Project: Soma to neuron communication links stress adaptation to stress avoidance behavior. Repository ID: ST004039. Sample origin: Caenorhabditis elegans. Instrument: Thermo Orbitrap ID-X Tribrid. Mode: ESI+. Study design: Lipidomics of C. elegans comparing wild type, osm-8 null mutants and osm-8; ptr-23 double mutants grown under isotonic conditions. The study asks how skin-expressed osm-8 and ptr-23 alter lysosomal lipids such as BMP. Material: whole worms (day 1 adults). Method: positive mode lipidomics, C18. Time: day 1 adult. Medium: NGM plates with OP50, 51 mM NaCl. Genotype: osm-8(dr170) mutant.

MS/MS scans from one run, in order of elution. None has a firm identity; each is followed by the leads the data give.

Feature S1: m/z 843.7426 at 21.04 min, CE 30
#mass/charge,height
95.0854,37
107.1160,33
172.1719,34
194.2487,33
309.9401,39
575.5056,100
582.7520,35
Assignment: Best ion formula, uncertain: C52H100NaO6+. This ion alone may not settle the call.

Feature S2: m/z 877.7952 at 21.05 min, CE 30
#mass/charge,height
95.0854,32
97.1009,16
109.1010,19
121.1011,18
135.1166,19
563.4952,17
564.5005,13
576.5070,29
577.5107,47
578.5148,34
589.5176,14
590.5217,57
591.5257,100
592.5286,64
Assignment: Ion formula C54H105N2O6+; adduct and structure open. This ion alone may not settle the call.

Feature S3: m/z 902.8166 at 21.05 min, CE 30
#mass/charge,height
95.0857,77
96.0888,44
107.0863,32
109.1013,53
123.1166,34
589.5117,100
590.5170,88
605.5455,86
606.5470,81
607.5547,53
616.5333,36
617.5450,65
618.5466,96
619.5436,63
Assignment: Main product ions: 123.1166 C9H15+, 109.1013 C8H13+, 95.0857 C7H11+. Ion formula C57H108NO6+; adduct and structure open.

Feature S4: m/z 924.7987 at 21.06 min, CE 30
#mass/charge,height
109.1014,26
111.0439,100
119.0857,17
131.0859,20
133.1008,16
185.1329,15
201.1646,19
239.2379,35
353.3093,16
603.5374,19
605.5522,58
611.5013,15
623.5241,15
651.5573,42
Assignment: By mass alone: 119.0857 C9H11+, 111.0439 C6H7O2+, 109.1014 C8H13+. The spectrum may be mixed.

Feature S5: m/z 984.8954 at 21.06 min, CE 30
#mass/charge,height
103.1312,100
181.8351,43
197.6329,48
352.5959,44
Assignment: Best ion formula, uncertain: C63H118NO6+. This scan alone may not settle the call. Some main peaks are unassigned, so the spectrum may be mixed.

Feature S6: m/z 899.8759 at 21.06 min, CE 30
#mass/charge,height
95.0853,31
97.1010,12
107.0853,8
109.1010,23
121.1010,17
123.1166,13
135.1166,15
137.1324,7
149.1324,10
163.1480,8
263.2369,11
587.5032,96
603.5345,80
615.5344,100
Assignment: By mass alone: 121.1010 C9H13+, 109.1010 C8H13+, 95.0853 C7H11+.

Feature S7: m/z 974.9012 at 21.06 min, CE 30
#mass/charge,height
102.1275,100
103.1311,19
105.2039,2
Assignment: Best ion formula, uncertain: C62H118NO6+. The selected precursor is its M+2 isotope peak.

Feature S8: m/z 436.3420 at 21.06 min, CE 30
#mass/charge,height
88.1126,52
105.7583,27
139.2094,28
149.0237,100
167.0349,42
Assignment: Ion formula C26H46NO4+; adduct and structure open.

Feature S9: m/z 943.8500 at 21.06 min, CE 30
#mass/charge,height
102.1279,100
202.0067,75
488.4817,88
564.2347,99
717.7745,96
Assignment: Ion formula C60H112NO6+; adduct and structure open. The selected precursor is its M+1 isotope peak.

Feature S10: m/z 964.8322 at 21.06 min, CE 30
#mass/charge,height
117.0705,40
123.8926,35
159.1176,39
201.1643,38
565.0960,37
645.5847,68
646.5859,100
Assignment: Fragments: 201.1643 C15H21+, 117.0705 C9H9+. Best ion formula, uncertain: C62H110NO6+.

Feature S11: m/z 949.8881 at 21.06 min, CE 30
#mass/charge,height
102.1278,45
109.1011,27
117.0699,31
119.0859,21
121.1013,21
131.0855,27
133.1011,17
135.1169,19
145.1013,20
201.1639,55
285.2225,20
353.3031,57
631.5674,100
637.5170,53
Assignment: Best ion formula, uncertain: C59H117N2O6+. This ion alone may not settle the call.

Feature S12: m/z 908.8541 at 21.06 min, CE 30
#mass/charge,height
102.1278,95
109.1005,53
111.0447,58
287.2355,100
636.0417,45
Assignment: Best ion formula, uncertain: C57H112NO6+. The selected precursor is its M+2 isotope peak.

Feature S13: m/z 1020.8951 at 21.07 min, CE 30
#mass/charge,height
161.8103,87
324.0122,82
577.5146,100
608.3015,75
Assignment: Best ion formula, uncertain: C66H118NO6+. This scan alone may not settle the call. Some main peaks are unassigned, so the spectrum may be mixed.

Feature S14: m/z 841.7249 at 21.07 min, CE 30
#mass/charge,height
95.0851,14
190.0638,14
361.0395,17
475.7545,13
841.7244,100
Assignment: Ion formula C52H98NaO6+; adduct and structure open. This ion alone may not settle the call.

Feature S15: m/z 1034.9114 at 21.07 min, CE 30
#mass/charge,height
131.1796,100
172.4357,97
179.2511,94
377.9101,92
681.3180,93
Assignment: Best ion formula, uncertain: C67H120NO6+. This scan alone may not settle the call. Some main peaks are unassigned, so the spectrum may be mixed.
